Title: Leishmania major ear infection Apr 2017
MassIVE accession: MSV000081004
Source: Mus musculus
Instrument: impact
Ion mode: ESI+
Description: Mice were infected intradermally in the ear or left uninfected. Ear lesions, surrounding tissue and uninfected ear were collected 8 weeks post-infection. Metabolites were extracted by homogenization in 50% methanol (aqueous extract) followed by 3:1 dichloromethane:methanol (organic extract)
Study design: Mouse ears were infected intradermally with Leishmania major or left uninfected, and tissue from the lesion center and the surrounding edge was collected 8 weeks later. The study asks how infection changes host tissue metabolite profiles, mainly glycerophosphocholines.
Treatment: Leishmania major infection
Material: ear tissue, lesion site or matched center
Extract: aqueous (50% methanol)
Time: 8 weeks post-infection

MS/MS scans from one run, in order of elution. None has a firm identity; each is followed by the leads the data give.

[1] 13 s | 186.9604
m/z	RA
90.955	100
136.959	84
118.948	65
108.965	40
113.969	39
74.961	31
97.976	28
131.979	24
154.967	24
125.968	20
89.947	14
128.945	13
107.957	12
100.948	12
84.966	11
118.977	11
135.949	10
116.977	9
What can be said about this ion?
Reads as inorganic or metal-containing ion. A better scan would help confirm this. Estimated probability 0.77.

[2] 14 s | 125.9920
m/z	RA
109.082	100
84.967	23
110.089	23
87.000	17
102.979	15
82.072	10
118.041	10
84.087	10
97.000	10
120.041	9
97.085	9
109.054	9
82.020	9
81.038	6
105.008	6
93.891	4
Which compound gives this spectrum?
Reads as inorganic or metal-containing ion. A better scan would help confirm this. Estimated probability 0.76.

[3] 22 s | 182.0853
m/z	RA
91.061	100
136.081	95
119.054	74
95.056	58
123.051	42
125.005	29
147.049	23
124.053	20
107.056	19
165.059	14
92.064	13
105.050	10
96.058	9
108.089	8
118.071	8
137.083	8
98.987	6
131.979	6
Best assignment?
Neutral losses: NH3 to 165.059, H2O + NH3 to 147.049, CH2O2 to 136.081. Formula: undetermined. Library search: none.

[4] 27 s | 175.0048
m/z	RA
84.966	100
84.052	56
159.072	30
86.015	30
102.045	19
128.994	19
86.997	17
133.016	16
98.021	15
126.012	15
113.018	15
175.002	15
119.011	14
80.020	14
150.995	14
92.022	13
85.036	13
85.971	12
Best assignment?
Formula: undetermined. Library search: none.

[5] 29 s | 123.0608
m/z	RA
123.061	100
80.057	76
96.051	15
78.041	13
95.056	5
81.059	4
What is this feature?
Neutral losses: HCN to 96.051, HNCO to 80.057. Formula: undetermined. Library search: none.

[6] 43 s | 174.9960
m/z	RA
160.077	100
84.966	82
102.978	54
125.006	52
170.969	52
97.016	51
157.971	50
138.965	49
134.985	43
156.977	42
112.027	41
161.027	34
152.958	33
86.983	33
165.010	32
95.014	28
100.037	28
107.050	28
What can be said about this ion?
Neutral losses: NH3 to 157.971. Formula: undetermined. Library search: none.

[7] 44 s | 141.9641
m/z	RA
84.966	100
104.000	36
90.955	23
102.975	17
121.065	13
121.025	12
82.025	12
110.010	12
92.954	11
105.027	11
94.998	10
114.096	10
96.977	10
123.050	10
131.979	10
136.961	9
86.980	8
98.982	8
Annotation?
Reads as inorganic or metal-containing ion. A better scan would help confirm this. Estimated probability 0.78.

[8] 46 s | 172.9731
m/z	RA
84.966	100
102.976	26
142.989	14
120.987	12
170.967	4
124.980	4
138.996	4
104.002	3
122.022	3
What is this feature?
Reads as inorganic or metal-containing ion. Estimated probability 0.80.

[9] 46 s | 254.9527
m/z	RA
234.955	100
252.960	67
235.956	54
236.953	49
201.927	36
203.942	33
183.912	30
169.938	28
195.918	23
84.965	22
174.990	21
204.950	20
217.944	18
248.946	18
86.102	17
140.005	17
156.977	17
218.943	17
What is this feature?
Reads as inorganic or metal-containing ion. A better scan would help confirm this. Estimated probability 0.78.

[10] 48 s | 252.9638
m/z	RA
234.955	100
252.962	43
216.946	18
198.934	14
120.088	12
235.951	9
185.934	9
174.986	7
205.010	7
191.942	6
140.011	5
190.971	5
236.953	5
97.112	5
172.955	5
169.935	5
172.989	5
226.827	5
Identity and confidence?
Reads as inorganic or metal-containing ion. Estimated probability 0.80.

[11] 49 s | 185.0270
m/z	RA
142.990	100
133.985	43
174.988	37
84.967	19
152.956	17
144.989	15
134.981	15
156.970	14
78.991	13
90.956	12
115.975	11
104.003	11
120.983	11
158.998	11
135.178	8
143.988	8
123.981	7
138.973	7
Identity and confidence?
Reads as inorganic or metal-containing ion. A better scan would help confirm this. Estimated probability 0.78.

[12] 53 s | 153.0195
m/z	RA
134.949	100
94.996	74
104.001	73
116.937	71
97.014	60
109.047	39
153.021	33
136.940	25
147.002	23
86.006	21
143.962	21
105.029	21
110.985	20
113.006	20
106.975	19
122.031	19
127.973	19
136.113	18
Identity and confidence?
Formula: undetermined. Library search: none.

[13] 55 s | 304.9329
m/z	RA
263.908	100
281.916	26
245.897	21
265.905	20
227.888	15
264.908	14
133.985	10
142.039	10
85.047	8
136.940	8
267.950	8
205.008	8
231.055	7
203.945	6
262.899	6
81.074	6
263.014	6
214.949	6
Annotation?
Reads as inorganic or metal-containing ion. A better scan would help confirm this. Estimated probability 0.78.

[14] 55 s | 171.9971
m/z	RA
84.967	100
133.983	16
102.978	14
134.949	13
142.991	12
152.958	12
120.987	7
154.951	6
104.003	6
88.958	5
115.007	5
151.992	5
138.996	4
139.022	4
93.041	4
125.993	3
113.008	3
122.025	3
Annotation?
Reads as inorganic or metal-containing ion. Estimated probability 0.80.

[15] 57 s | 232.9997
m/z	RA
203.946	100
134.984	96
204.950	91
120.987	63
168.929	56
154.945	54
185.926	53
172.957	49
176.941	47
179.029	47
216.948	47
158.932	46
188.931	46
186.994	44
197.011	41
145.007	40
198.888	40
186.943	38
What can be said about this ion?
Neutral losses: CH2O2 to 186.994. Formula: undetermined. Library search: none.

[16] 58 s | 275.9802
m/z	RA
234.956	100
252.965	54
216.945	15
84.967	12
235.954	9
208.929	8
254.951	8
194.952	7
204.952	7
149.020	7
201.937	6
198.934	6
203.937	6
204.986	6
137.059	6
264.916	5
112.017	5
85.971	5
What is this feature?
Reads as inorganic or metal-containing ion. A better scan would help confirm this. Estimated probability 0.58.

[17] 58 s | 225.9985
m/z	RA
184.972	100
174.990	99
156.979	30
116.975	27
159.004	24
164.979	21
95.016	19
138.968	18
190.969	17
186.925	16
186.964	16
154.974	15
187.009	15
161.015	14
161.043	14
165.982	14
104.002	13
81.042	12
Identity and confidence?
Ranked ion formulas (unconfirmed): C9H8NO2S2+ (36% of fragment height). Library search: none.

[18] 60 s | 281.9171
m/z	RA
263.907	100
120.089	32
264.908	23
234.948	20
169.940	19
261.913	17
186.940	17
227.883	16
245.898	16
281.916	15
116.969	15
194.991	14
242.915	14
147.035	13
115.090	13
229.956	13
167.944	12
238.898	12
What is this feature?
Neutral losses: H2O to 263.907, HF to 261.913, 2 H2O to 245.898. Formula: undetermined. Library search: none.

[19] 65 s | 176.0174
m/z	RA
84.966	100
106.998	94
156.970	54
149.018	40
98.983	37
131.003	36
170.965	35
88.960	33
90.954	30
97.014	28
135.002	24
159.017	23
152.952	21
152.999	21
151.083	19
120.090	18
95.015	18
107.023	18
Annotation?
Formula: undetermined. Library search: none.

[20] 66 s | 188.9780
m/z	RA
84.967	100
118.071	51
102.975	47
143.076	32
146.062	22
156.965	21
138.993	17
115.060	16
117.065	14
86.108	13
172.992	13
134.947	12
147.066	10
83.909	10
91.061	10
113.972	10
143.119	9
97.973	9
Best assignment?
Neutral losses: 3 H2O to 134.947. Formula: undetermined. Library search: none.

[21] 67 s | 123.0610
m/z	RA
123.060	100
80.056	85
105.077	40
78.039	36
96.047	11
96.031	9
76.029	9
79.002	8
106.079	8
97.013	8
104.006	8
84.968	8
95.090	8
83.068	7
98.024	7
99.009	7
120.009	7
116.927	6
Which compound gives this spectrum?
Neutral losses: HNCO to 80.056, CH3NO to 78.039. Formula: undetermined. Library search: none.

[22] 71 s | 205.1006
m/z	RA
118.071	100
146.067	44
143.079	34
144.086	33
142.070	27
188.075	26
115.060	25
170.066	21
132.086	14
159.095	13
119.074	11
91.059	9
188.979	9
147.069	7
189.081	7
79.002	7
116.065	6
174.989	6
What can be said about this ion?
Neutral losses: NH3 to 188.075, CH2O2 to 159.095. Formula: undetermined. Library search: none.

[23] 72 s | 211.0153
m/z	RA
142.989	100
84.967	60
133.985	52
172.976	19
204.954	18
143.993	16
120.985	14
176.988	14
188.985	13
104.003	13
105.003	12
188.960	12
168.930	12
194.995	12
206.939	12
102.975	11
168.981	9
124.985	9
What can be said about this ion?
Reads as inorganic or metal-containing ion. A better scan would help confirm this. Estimated probability 0.76.

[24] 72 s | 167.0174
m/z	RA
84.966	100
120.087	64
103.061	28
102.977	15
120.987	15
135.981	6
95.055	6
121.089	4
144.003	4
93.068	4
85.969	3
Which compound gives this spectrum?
Reads as inorganic or metal-containing ion. A better scan would help confirm this. Estimated probability 0.78.

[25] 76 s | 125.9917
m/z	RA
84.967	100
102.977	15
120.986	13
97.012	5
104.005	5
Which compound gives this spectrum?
Reads as inorganic or metal-containing ion. Estimated probability 0.80.
